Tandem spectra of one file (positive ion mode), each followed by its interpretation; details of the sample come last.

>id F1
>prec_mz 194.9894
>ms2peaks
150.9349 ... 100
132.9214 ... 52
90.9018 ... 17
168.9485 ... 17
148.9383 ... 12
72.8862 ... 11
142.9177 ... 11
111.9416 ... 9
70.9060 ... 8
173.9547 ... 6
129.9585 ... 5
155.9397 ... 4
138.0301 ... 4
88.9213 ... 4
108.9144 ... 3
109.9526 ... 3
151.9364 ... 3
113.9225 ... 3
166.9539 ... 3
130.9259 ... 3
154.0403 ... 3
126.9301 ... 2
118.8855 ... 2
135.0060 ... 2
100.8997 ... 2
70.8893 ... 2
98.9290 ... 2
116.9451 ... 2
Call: Reads as inorganic or metal-containing ion. Estimated probability 0.80. Observed at 2 s.

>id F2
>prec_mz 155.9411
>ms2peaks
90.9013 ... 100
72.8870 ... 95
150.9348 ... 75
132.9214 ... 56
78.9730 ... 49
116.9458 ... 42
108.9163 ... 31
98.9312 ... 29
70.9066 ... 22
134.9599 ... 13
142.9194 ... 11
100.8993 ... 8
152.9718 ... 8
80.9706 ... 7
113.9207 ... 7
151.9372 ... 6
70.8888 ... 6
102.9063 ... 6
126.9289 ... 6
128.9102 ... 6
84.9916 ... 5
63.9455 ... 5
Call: Reads as inorganic or metal-containing ion. Estimated probability 0.80. Observed at 5 s.

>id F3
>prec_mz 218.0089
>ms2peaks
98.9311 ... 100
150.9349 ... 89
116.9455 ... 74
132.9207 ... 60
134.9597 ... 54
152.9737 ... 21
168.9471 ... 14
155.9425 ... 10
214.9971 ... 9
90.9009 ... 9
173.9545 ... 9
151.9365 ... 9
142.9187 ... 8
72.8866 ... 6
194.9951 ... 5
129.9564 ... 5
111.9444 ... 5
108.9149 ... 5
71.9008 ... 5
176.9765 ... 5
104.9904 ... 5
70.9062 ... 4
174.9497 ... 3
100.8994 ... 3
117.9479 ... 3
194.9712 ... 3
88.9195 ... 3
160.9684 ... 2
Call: Reads as inorganic or metal-containing ion. Estimated probability 0.80. Observed at 11 s.

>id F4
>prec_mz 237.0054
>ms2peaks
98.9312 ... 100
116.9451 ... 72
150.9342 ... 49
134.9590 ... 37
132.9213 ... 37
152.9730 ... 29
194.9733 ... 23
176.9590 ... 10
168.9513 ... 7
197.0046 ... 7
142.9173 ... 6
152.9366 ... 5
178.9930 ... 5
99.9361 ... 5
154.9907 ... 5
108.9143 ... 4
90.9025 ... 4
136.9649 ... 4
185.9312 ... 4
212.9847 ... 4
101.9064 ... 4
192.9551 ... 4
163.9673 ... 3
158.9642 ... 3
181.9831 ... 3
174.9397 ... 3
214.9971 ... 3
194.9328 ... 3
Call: Reads as inorganic or metal-containing ion. Estimated probability 0.80. Observed at 12 s.

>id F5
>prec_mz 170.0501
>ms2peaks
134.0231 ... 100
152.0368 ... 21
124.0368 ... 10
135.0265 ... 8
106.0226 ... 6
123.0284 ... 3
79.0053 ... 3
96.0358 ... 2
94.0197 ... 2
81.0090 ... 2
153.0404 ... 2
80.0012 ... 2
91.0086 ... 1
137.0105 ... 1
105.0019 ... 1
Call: Probably not a sample metabolite as such: calcium adduct ion, CaC6H12NO2+. Estimated probability 0.59. Observed at 20 s.

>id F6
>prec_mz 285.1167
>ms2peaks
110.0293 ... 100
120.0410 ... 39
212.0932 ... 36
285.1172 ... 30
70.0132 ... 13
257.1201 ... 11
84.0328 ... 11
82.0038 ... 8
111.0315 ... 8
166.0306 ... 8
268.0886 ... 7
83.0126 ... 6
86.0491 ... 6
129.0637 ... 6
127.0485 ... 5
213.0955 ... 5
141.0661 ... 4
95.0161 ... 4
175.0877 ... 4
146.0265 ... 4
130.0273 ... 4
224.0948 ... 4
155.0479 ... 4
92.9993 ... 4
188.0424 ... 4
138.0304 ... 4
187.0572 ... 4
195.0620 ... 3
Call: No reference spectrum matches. Formula: undetermined. Precursor loses CO to 257.1201. By mass alone: 83.0126 C4H3O2+. Observed at 69 s.

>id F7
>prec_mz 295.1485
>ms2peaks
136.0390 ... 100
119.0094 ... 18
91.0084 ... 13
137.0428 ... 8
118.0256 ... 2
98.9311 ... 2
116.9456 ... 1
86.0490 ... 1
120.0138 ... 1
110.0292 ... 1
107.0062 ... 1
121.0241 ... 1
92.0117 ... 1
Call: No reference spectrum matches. Tentative formulas, best first: C15H23N2O2S+ (56% of fragment height). Observed at 127 s.

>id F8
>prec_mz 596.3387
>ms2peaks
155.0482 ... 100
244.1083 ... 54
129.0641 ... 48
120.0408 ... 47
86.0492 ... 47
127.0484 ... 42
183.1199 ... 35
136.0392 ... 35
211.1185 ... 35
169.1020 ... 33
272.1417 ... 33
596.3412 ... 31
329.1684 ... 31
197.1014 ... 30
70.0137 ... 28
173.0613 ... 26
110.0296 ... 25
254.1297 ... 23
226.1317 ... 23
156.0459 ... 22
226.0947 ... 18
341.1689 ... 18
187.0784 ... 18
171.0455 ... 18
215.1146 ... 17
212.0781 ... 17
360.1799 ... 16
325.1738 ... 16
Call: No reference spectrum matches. Formula: undetermined. By mass alone: 169.1020 C13H13+. Observed at 169 s.

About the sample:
Source: Paenibacillus peoriae
Acquired on: impact HD
Medium: DSMZ medium 1
Setting: growth temperature 28 C
Strain: DSM 8320
Extract: methanol
Dataset: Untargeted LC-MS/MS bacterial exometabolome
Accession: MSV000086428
